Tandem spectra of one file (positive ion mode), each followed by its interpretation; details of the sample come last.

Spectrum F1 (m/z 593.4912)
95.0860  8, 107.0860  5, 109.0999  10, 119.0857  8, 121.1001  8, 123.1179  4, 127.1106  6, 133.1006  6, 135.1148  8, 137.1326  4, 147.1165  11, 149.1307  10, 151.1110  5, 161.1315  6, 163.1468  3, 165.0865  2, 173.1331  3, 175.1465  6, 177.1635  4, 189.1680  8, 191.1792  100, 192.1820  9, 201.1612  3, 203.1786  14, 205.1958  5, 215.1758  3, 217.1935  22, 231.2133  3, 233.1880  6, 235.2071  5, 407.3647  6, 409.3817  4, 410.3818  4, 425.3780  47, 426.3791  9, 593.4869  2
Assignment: C40H65O3+; most likely C40H64O3 as [M+H]+. No structure assigned. Elutes at 19.3 min.

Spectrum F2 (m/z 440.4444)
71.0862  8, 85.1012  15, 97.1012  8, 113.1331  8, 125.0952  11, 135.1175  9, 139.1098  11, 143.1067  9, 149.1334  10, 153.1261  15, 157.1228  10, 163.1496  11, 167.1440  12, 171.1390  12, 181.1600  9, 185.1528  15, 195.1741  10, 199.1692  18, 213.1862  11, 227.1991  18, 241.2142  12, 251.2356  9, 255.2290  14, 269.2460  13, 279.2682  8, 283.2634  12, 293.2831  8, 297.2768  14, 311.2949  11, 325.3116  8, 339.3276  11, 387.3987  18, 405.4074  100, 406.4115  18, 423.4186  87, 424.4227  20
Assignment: Probably FA 28:1, C28H54O2, as [M+NH4]+. Elutes at 19.2 min.
Fragment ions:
  423.4186: C28H55O2+ (loss of NH3)
  405.4074: C28H53O+ (loss of H2O + NH3)
  297.2768: C19H37O2+
  269.2460: C17H33O2+
  255.2290: C16H31O2+
  241.2142: C15H29O2+
  227.1991: C14H27O2+
  185.1528: C11H21O2+
  153.1261: C10H17O+
  139.1098: C9H15O+
  125.0952: C8H13O+
  97.1012: C7H13+
  85.1012: C6H13+

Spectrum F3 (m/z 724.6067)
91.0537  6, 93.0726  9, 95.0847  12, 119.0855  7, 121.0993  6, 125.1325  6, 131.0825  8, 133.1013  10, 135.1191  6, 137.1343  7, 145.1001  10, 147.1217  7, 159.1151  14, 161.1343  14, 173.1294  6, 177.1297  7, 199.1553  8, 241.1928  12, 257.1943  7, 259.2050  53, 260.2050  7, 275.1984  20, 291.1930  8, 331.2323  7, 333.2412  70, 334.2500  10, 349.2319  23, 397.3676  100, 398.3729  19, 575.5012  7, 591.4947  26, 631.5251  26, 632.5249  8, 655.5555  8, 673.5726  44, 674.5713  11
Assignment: Tentative composition C43H82NO7+. Elutes at 19.2 min.
Fragment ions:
  631.5251: C40H71O5+ (loss of C3H11NO2)
  591.4947: C37H67O5+
  397.3676: C28H47N+•
  334.2500: C24H32N+
  333.2412: C21H33O3+
  291.1930: C18H27O3+
  275.1984: C18H27O2+
  259.2050: C18H27O+
  241.1928: C18H25+
  159.1151: C12H15+
  145.1001: C11H13+
  119.0855: C9H11+
  95.0847: C7H11+
  91.0537: C7H7+

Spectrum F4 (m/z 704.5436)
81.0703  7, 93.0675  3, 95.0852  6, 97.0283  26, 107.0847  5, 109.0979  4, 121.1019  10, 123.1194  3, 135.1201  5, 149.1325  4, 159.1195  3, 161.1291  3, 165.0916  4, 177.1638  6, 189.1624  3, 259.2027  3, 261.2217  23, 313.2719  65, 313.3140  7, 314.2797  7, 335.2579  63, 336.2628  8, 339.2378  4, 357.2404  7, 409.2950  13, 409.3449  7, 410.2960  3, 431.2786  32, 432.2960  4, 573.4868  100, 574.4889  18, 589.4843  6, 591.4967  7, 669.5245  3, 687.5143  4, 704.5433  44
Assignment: By mass alone: 107.0847 C8H11+, 97.0283 C5H5O2+, 95.0852 C7H11+. Elutes at 19.2 min.

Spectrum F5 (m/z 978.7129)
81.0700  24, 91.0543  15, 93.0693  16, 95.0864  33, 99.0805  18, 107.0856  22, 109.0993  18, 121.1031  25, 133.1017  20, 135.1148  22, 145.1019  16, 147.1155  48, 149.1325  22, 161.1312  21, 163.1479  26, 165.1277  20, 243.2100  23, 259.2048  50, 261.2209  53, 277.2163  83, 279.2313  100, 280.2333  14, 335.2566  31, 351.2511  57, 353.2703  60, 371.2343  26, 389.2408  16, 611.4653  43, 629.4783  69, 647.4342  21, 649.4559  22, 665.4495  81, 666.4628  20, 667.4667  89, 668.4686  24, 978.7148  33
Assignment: Tentative composition C56H101NO10P+. Elutes at 19.2 min.
Fragment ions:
  978.7148: C56H101NO10P+ precursor
  667.4667: C38H68O7P+
  666.4628: C34H69NO9P+
  665.4495: C38H66O7P+
  649.4559: C38H66O6P+
  389.2408: C20H38O5P+
  371.2343: C27H31O+
  353.2703: C24H35NO+•
  351.2511: C21H35O4+
  335.2566: C21H35O3+
  279.2313: C18H31O2+
  259.2048: C18H27O+
  243.2100: C18H27+
  109.0993: C8H13+
  107.0856: C8H11+
  99.0805: C6H11O+
  93.0693: C7H9+
  91.0543: C7H7+
  81.0700: C6H9+

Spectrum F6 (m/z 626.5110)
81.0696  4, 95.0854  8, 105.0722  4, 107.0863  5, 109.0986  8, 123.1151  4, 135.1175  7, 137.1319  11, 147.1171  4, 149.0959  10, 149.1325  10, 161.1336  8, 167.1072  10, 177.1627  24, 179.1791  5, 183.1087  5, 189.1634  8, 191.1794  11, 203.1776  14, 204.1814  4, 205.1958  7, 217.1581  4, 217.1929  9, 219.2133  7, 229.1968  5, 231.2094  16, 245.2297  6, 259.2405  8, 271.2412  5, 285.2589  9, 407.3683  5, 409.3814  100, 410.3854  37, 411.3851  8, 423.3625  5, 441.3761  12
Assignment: C40H68NO4+; most likely C40H64O4 as [M+NH4]+. No structure assigned. Elutes at 19.1 min.
Fragment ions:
  409.3814: C30H49+
  271.2412: C20H31+
  259.2405: C19H31+
  231.2094: C17H27+
  217.1929: C16H25+
  203.1776: C15H23+
  177.1627: C13H21+
  149.0959: C10H13O+
  137.1319: C10H17+
  95.0854: C7H11+

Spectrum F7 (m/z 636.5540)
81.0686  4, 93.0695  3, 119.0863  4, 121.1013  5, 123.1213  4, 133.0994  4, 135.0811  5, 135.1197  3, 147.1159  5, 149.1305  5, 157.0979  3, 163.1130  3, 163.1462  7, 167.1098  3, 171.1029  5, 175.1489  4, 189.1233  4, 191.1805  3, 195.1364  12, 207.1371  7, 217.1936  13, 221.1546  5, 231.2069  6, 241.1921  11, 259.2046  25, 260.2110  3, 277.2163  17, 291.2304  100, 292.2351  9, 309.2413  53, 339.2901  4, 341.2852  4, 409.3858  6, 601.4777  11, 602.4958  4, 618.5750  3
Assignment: Tentative composition C39H74NO5+. Elutes at 19.2 min.
Fragment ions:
  309.2413: C19H33O3+
  291.2304: C19H31O2+
  259.2046: C18H27O+
  241.1921: C18H25+
  217.1936: C16H25+
  207.1371: C13H19O2+
  195.1364: C12H19O2+
  163.1462: C12H19+
  81.0686: C6H9+

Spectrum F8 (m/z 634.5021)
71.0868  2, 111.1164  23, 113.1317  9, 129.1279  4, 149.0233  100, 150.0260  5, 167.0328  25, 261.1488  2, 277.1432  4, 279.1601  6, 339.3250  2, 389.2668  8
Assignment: C38H68NO6+; most likely C38H64O6 as [M+NH4]+. No structure assigned. Elutes at 19.2 min.

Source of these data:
Organism or sample type: Euphorbia lagascae
Instrument: maXis
Preparation in this study: Frozen whole plants ground, extracted with ethyl acetate then acetonitrile under sonication, redissolved at 10 mg/ml in methanol/acetonitrile 3:7 with ammonium formate; qTOF maXis II, ESI positive, reverse phase C18.
Material: whole plant, pooled specimens
Setting: botanical garden greenhouse
Method: LC-MS/MS reverse phase C18, ESI positive, qTOF maXis II
Extract: ethyl acetate then acetonitrile
Title: Metabolomic profiles of 43 Euphorbia species
Accession: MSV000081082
